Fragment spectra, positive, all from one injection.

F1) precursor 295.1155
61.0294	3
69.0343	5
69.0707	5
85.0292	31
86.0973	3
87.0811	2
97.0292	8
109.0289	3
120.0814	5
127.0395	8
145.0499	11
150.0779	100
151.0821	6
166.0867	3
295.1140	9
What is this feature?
Ion formula probably C13H20NaO6+. This spectrum alone may not be enough to confirm it. Some main peaks are unassigned, so the spectrum may be mixed. RT = 6.0 min

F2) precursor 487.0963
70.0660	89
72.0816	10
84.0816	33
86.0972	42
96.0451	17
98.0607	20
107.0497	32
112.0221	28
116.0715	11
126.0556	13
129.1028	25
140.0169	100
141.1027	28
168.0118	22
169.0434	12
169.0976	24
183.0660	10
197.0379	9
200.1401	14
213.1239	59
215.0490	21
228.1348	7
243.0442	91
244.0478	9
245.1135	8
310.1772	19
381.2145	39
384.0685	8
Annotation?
By mass alone: 169.0976 C8H13N2O2+, 141.1027 C7H13N2O+, 129.1028 C6H13N2O+, 126.0556 C6H8NO2+, 116.0715 C5H10NO2+, 107.0497 C7H7O+, 98.0607 C5H8NO+, 96.0451 C5H6NO+, 86.0972 C5H12N+, 84.0816 C5H10N+, 72.0816 C4H10N+. Often a marker: 86.0972 (leucine or isoleucine immonium), 84.0816 (lysine or pipecolate immonium); isomers are possible. Formula: undetermined. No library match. RT = 6.0 min

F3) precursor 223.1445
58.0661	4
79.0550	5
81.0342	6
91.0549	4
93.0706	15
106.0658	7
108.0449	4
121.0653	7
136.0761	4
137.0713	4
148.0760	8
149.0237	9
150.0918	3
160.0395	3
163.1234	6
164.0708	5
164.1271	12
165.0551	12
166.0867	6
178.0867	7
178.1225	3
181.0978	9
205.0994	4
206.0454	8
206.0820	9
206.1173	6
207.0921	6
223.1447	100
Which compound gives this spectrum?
Ion formula probably C12H19N2O2+. RT = 6.1 min.
Peak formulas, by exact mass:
58.0661 C3H8N+
79.0550 C6H7+
81.0342 C5H5O+
91.0549 C7H7+
93.0706 C7H9+
106.0658 C7H8N+
108.0449 C6H6NO+
121.0653 C8H9O+
136.0761 C8H10NO+
137.0713 C7H9N2O+
148.0760 C9H10NO+
150.0918 C9H12NO+
163.1234 C10H15N2+
164.0708 C9H10NO2+
166.0867 C9H12NO2+
178.0867 C10H12NO2+
181.0978 C9H13N2O2+
223.1447 C12H19N2O2+ (precursor)

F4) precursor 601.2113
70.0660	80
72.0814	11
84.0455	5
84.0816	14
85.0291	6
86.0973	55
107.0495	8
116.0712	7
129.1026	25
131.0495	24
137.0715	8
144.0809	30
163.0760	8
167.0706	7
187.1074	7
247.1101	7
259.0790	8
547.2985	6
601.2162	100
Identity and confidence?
By mass alone: 137.0715 C7H9N2O+, 131.0495 C9H7O+, 129.1026 C6H13N2O+, 116.0712 C5H10NO2+, 107.0495 C7H7O+, 86.0973 C5H12N+, 85.0291 C4H5O2+, 84.0816 C5H10N+, 72.0814 C4H10N+. Often a marker: 86.0973 (leucine or isoleucine immonium), 84.0816 (lysine or pipecolate immonium); isomers are possible. Formula: undetermined. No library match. RT = 6.1 min

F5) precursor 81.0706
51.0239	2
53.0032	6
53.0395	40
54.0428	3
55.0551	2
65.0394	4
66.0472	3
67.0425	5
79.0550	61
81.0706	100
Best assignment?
Precursor loses C2H4 to 53.0395. By mass alone: 79.0550 C6H7+. Formula: undetermined. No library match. RT = 6.1 min

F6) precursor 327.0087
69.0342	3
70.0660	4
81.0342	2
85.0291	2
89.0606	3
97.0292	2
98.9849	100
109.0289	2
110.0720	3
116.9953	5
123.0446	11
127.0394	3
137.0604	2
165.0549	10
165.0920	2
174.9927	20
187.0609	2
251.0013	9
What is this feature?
Ion formula probably C9H19Cl3O4P+. RT = 6.1 min

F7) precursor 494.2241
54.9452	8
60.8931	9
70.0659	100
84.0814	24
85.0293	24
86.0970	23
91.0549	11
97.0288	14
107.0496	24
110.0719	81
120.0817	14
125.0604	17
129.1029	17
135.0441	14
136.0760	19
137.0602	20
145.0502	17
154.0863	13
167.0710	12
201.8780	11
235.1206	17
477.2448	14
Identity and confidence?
Composition C21H36NO12+; not identified further. This scan alone may not settle the call. RT = 6.0 min.
Peak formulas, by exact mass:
85.0293 C4H5O2+
91.0549 C7H7+
97.0288 C5H5O2+
107.0496 C7H7O+
125.0604 C7H9O2+
135.0441 C8H7O2+
137.0602 C8H9O2+
145.0502 C6H9O4+
154.0863 C8H12NO2+
167.0710 C9H11O3+
235.1206 C13H17NO3+•

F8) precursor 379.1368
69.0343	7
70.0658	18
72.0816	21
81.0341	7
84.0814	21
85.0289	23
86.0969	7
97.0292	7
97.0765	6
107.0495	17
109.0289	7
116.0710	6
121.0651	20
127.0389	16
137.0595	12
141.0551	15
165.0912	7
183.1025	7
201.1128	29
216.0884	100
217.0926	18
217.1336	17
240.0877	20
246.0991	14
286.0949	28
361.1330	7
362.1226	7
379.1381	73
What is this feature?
Likely formula C15H18N6O6 ([M+H]+, ion C15H19N6O6+). This scan alone may not settle the call. RT = 6.0 min.
Ranked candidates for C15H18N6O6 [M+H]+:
0.18 COC(=O)NC(C(=O)O)C(O)Cc1c(C)nc2n(C)c3nc[nH]c3c(=O)n12 (in silico)
0.82 something else
Peak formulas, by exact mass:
69.0343 C4H5O+
70.0658 C4H8N+
72.0816 C4H10N+
81.0341 C5H5O+
84.0814 C5H10N+
85.0289 C4H5O2+
86.0969 C5H12N+
97.0292 C5H5O2+
97.0765 C5H9N2+
107.0495 C7H7O+
109.0289 C6H5O2+
116.0710 C5H10NO2+
121.0651 C8H9O+
127.0389 C6H7O3+
137.0595 C8H9O2+
141.0551 C7H9O3+
165.0912 C10H13O2+
183.1025 C10H15O3+
217.1336 C11H15N5+•
240.0877 C11H14NO5+
286.0949 C13H12N5O3+
379.1381 C15H19N6O6+ (precursor)

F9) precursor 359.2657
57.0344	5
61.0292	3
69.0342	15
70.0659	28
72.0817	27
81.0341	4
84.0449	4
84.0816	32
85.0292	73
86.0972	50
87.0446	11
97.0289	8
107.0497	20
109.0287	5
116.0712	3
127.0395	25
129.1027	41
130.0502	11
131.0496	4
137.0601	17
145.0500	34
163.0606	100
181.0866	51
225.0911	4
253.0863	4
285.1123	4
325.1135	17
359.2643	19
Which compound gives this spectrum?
By mass alone: 145.0500 C6H9O4+, 130.0502 C5H8NO3+, 129.1027 C6H13N2O+, 127.0395 C6H7O3+, 107.0497 C7H7O+, 97.0289 C5H5O2+, 87.0446 C4H7O2+, 86.0972 C5H12N+, 85.0292 C4H5O2+, 84.0816 C5H10N+, 70.0659 C4H8N+, 69.0342 C4H5O+. Often a marker: 86.0972 (leucine or isoleucine immonium), 84.0816 (lysine or pipecolate immonium), 70.0659 (proline immonium); isomers are possible. Formula: undetermined. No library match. RT = 6.0 min

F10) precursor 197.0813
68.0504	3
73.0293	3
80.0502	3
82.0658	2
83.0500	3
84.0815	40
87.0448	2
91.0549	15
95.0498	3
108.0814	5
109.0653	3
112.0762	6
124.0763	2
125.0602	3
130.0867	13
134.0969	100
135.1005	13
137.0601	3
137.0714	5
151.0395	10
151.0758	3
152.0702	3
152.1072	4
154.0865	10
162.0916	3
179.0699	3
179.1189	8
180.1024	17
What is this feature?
Precursor loses C2H6O to 151.0395. By mass alone: 151.0395 C8H7O3+, 134.0969 C9H12N+, 91.0549 C7H7+. Formula: undetermined. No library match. RT = 6.0 min

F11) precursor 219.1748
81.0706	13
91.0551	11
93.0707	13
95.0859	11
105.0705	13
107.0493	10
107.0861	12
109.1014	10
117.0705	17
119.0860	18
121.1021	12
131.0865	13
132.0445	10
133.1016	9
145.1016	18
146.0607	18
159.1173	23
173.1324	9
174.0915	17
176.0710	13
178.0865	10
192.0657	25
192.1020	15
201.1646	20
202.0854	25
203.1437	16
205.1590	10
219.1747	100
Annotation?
Composition C15H23O+; not identified further. RT = 6.0 min.
Peak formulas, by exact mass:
81.0706 C6H9+
91.0551 C7H7+
93.0707 C7H9+
95.0859 C7H11+
105.0705 C8H9+
107.0493 C7H7O+
107.0861 C8H11+
109.1014 C8H13+
117.0705 C9H9+
119.0860 C9H11+
121.1021 C9H13+
131.0865 C10H11+
133.1016 C10H13+
145.1016 C11H13+
159.1173 C12H15+
173.1324 C13H17+
201.1646 C15H21+
203.1437 C14H19O+
205.1590 C14H21O+
219.1747 C15H23O+ (precursor)

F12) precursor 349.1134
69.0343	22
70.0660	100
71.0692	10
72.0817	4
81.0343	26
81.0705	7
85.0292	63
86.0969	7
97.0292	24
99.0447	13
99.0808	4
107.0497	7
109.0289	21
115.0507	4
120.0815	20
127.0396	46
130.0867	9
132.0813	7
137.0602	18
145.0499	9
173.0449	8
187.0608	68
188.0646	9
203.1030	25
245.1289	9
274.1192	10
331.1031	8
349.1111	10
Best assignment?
Precursor loses C6H10O5 to 187.0608. By mass alone: 132.0813 C9H10N+, 130.0867 C6H12NO2+, 127.0396 C6H7O3+, 120.0815 C8H10N+, 109.0289 C6H5O2+, 107.0497 C7H7O+, 99.0447 C5H7O2+, 97.0292 C5H5O2+, 86.0969 C5H12N+, 85.0292 C4H5O2+, 81.0705 C6H9+, 81.0343 C5H5O+, 69.0343 C4H5O+. Often a marker: 120.0815 (phenylalanine immonium); isomers are possible. Formula: undetermined. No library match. RT = 6.0 min

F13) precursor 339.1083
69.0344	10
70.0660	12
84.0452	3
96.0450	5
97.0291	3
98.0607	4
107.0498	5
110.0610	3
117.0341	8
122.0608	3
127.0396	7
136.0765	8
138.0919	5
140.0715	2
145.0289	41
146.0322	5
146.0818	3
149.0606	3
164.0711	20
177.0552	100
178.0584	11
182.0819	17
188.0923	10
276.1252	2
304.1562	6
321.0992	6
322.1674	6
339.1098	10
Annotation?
Precursor loses C6H10O5 to 177.0552. By mass alone: 138.0919 C8H12NO+, 136.0765 C8H10NO+, 127.0396 C6H7O3+, 107.0498 C7H7O+. Formula: undetermined. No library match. RT = 6.1 min

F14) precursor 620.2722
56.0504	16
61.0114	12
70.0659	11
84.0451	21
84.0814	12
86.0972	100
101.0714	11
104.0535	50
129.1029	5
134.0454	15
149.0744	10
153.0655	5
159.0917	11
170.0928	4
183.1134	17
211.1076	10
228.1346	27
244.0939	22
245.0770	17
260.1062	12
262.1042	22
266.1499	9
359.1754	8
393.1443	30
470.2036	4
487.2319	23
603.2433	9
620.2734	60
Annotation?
By mass alone: 129.1029 C6H13N2O+, 101.0714 C4H9N2O+, 86.0972 C5H12N+, 84.0814 C5H10N+, 84.0451 C4H6NO+, 70.0659 C4H8N+. Often a marker: 86.0972 (leucine or isoleucine immonium), 84.0451 (glutamate or glutamine fragment); isomers are possible. Formula: undetermined. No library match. RT = 6.0 min

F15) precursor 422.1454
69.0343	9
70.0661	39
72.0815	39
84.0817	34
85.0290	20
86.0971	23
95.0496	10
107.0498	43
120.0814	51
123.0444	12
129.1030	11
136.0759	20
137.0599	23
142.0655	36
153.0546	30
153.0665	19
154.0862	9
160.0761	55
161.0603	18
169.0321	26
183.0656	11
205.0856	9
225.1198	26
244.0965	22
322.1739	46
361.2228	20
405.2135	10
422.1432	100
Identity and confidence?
By mass alone: 160.0761 C10H10NO+, 153.0665 C7H9N2O2+, 142.0655 C10H8N+, 136.0759 C8H10NO+, 129.1030 C6H13N2O+, 123.0444 C7H7O2+, 120.0814 C8H10N+, 107.0498 C7H7O+, 95.0496 C6H7O+, 86.0971 C5H12N+, 85.0290 C4H5O2+, 72.0815 C4H10N+, 69.0343 C4H5O+. Often a marker: 136.0759 (tyrosine immonium), 120.0814 (phenylalanine immonium), 86.0971 (leucine or isoleucine immonium); isomers are possible. Formula: undetermined. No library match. RT = 6.0 min

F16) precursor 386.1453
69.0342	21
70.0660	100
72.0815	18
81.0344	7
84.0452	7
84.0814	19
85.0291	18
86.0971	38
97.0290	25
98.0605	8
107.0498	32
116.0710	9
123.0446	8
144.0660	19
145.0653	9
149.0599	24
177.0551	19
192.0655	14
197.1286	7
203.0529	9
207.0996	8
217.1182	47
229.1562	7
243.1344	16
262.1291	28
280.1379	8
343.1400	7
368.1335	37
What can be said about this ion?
Likely formula C17H23NO9 ([M+H]+, ion C17H24NO9+). RT = 6.0 min.
Peak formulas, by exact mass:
69.0342 C4H5O+
70.0660 C4H8N+
72.0815 C4H10N+
81.0344 C5H5O+
84.0452 C4H6NO+
84.0814 C5H10N+
85.0291 C4H5O2+
86.0971 C5H12N+
97.0290 C5H5O2+
98.0605 C5H8NO+
107.0498 C7H7O+
116.0710 C5H10NO2+
123.0446 C7H7O2+
144.0660 C6H10NO3+
145.0653 C10H9O+
149.0599 C9H9O2+
177.0551 C10H9O3+
192.0655 C10H10NO3+
262.1291 C11H20NO6+
343.1400 C16H23O8+

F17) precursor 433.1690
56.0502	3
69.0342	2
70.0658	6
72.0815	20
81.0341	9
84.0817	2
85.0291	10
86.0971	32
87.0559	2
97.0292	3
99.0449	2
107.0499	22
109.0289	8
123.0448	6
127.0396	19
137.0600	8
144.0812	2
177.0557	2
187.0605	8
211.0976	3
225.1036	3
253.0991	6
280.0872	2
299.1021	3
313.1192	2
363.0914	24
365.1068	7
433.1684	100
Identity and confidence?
Precursor loses C5H8 to 365.1068. By mass alone: 144.0812 C10H10N+, 127.0396 C6H7O3+, 123.0448 C7H7O2+, 109.0289 C6H5O2+, 107.0499 C7H7O+, 99.0449 C5H7O2+, 97.0292 C5H5O2+, 87.0559 C3H7N2O+, 86.0971 C5H12N+, 85.0291 C4H5O2+, 81.0341 C5H5O+, 72.0815 C4H10N+, 70.0658 C4H8N+, 69.0342 C4H5O+, 56.0502 C3H6N+. Often a marker: 86.0971 (leucine or isoleucine immonium), 70.0658 (proline immonium); isomers are possible. Formula candidates: C15H25N6O9+, score 0.17. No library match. RT = 6.0 min

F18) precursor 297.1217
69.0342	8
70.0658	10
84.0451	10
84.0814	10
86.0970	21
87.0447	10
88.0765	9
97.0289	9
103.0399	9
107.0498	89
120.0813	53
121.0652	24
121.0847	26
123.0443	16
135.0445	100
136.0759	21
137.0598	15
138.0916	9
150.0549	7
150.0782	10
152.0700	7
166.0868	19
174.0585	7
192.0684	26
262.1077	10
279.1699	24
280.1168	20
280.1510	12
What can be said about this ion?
Ion formula probably C15H18N2NaO3+. This ion alone may not settle the call. RT = 6.0 min.
Peak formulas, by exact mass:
69.0342 C4H5O+
70.0658 C4H8N+
84.0451 C4H6NO+
84.0814 C5H10N+
86.0970 C5H12N+
87.0447 C4H7O2+
88.0765 C4H10NO+
97.0289 C5H5O2+
103.0399 C4H7O3+
107.0498 C7H7O+
120.0813 C8H10N+
121.0652 C8H9O+
123.0443 C7H7O2+
135.0445 C8H7O2+
136.0759 C8H10NO+
137.0598 C8H9O2+
138.0916 C8H12NO+
150.0549 C8H8NO2+
166.0868 C9H12NO2+
192.0684 C13H8N2+•

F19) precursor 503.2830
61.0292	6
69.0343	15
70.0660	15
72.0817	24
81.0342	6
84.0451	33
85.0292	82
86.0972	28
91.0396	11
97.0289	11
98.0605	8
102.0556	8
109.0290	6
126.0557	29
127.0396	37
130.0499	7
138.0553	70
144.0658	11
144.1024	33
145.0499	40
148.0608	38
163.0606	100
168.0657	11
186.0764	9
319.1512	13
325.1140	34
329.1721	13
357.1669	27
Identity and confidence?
By mass alone: 144.1024 C7H14NO2+, 144.0658 C6H10NO3+, 138.0553 C7H8NO2+, 127.0396 C6H7O3+, 126.0557 C6H8NO2+, 109.0290 C6H5O2+, 102.0556 C4H8NO2+, 98.0605 C5H8NO+, 97.0289 C5H5O2+, 91.0396 C3H7O3+, 86.0972 C5H12N+, 85.0292 C4H5O2+, 84.0451 C4H6NO+, 81.0342 C5H5O+. Often a marker: 86.0972 (leucine or isoleucine immonium), 84.0451 (glutamate or glutamine fragment); isomers are possible. Formula: undetermined. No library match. RT = 6.0 min

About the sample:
Sample origin: Cyrtopodium glutiniferum
MS platform: Q Exactive Plus
Preparation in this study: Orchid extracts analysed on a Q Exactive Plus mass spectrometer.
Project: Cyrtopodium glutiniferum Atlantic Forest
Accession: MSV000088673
